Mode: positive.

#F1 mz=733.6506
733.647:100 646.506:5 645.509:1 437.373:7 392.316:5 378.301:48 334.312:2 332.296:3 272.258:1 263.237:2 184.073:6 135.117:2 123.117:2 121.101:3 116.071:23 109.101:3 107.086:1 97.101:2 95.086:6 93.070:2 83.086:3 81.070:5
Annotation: Small ions: 121.101 C9H13+, 116.071 C5H10NO2+, 109.101 C8H13+, 97.101 C7H13+, 95.086 C7H11+, 83.086 C6H11+, 81.070 C6H9+. It comes off at 8.3 min.

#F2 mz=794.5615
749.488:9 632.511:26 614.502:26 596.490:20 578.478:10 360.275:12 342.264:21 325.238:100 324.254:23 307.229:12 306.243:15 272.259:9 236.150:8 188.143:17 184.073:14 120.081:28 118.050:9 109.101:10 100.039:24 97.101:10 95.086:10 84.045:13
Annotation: Losses from the precursor: C6H10O5 to 632.511. Small ions: 120.081 C8H10N+, 118.050 C4H8NO3+, 109.101 C8H13+, 100.039 C4H6NO2+, 97.101 C7H13+, 95.086 C7H11+, 84.045 C4H6NO+. Often a marker: 120.081 (phenylalanine immonium); isomers are possible. It comes off at 8.2 min.

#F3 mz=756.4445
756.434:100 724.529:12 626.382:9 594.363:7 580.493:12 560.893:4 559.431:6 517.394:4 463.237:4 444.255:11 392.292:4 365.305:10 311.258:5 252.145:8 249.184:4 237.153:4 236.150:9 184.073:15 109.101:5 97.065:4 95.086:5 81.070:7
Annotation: Small ions: 109.101 C8H13+, 95.086 C7H11+, 81.070 C6H9+. It comes off at 8.2 min.

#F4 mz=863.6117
863.612:41[precursor] 845.603:18[C45H86N2O10P+ (loss of H2O)] 786.525:8 602.524:3 363.290:4 328.116:75[C11H23NO8P+] 314.277:8 313.275:10 310.105:25[C11H21NO7P+] 290.256:3 289.253:4 262.253:24[C18H32N+] 184.073:77[C5H15NO4P+] 127.039:4[C6H7O3+] 125.000:30[C2H6O4P+] 109.028:3 104.107:100[C5H14NO+] 95.086:5[C7H11+] 93.070:4[C7H9+] 91.904:4 86.097:39[C5H12N+] 81.070:4[C6H9+]
Annotation: Ion formula probably C45H88N2O11P+. Confidence 0.50. It comes off at 8.4 min.

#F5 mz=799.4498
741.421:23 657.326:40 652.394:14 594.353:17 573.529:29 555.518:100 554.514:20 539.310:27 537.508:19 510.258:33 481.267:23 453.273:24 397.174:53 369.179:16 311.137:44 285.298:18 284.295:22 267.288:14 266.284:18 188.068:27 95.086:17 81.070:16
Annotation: Small ions: 95.086 C7H11+, 81.070 C6H9+. It comes off at 7.7 min.

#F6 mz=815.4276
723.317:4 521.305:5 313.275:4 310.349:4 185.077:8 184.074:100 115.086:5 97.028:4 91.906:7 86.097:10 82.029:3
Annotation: Small ions: 115.086 C5H11N2O+, 86.097 C5H12N+. It comes off at 7.8 min.

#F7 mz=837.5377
630.447:1 545.359:2 526.291:3 459.322:1 347.197:5[C19H27N2O4+] 319.202:63[C18H27N2O3+] 312.254:5[C18H34NO3+] 284.259:16[C17H34NO2+] 234.113:10[C13H16NO3+] 180.102:8[C10H14NO2+] 172.133:2 148.076:2 130.065:2 120.081:100[C8H10N+] 103.054:1 86.097:16[C5H12N+]
Annotation: Ion formula probably C47H73N4O9+. Confidence 0.58. It comes off at 7.8 min.

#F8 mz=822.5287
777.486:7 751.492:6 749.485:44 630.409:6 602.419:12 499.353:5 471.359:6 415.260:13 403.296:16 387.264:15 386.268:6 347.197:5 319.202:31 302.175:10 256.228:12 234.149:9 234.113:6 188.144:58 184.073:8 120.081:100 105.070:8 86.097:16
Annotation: Small ions: 120.081 C8H10N+, 105.070 C8H9+, 86.097 C5H12N+. Often a marker: 120.081 (phenylalanine immonium); isomers are possible. It comes off at 7.8 min.

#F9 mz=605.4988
407.425:48[C28H55O+ (loss of C6H14O7)] 389.414:15 177.055:5[C10H9O3+] 165.164:5[C12H21+] 157.102:3 153.164:3 151.148:9[C11H19+] 145.101:3 139.149:7[C10H19+] 137.133:15[C10H17+] 125.133:24[C9H17+] 123.117:28[C9H15+] 119.086:4 111.117:51[C8H15+] 109.101:41[C8H13+] 97.101:100[C7H13+] 95.086:64[C7H11+] 85.101:19[C6H13+] 85.065:5[C5H9O+] 83.086:69[C6H11+] 81.070:55[C6H9+] 79.054:3
Annotation: [M+H]+ of C34H68O8; a weak lead is CC(O)CCCCCCCCCCCCCCCCCCCCCCCC(O)CCOC1OC(CO)C(O)C(O)C1O or something close to it. Class: Fatty Acyls. Confidence 0.55. It comes off at 8.0 min.
Ranked candidates for C34H68O8 [M+H]+: CC(O)CCCCCCCCCCCCCCCCCCCCCCCC(O)CCOC1OC(CO)C(O)C(O)C1O 55%; CC(CCCCCCCCCCCCCCCCCCCCCCCC(O)CCO)OC1OC(CO)C(O)C(O)C1O (in silico) 3%; something else 42%

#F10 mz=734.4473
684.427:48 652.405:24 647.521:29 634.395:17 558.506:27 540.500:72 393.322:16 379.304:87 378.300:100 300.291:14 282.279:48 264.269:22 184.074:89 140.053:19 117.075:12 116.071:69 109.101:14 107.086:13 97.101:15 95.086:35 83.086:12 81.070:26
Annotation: Small ions: 116.071 C5H10NO2+, 109.101 C8H13+, 107.086 C8H11+, 97.101 C7H13+, 95.086 C7H11+, 83.086 C6H11+, 81.070 C6H9+. It comes off at 8.2 min.

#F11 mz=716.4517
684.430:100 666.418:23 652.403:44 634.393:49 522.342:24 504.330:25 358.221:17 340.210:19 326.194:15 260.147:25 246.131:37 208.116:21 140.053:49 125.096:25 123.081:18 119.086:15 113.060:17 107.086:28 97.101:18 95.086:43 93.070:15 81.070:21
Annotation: Small ions: 123.081 C8H11O+, 119.086 C9H11+, 113.060 C6H9O2+, 107.086 C8H11+, 97.101 C7H13+, 95.086 C7H11+, 93.070 C7H9+, 81.070 C6H9+. It comes off at 8.1 min.

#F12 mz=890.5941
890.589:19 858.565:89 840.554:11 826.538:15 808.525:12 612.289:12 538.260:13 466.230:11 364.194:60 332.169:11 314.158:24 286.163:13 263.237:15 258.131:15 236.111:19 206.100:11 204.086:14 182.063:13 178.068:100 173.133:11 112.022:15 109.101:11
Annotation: Losses from the precursor: CH4O to 858.565. Small ions: 173.133 C13H17+, 109.101 C8H13+. It comes off at 8.1 min.

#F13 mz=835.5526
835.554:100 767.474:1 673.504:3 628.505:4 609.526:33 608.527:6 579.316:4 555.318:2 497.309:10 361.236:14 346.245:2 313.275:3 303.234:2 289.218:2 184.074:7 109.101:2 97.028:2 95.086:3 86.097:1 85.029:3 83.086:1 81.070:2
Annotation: Small ions: 109.101 C8H13+, 97.028 C5H5O2+, 95.086 C7H11+, 85.029 C4H5O2+, 81.070 C6H9+. It comes off at 8.0 min.

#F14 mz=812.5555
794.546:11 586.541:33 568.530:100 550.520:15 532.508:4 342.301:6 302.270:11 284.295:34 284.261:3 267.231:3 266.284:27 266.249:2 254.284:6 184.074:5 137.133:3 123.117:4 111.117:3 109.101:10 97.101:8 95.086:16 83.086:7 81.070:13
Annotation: Losses from the precursor: H2O to 794.546. Small ions: 109.101 C8H13+, 97.101 C7H13+, 95.086 C7H11+, 83.086 C6H11+, 81.070 C6H9+. It comes off at 8.0 min.

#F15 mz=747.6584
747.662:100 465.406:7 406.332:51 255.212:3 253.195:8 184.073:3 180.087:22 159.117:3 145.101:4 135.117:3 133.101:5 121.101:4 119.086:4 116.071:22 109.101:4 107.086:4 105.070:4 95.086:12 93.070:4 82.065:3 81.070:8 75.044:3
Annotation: Small ions: 159.117 C12H15+, 145.101 C11H13+, 135.117 C10H15+, 133.101 C10H13+, 121.101 C9H13+, 119.086 C9H11+, 116.071 C5H10NO2+, 109.101 C8H13+, 107.086 C8H11+, 105.070 C8H9+, 95.086 C7H11+, 93.070 C7H9+, 82.065 C5H8N+, 81.070 C6H9+, 75.044 C3H7O2+. It comes off at 7.7 min.

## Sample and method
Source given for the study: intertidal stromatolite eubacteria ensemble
Acquired on: Q Exactive
Preparation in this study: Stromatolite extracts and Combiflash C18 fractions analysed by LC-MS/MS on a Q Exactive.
Setting: intertidal pool
Flag: 7
Material: stromatolite
Dataset: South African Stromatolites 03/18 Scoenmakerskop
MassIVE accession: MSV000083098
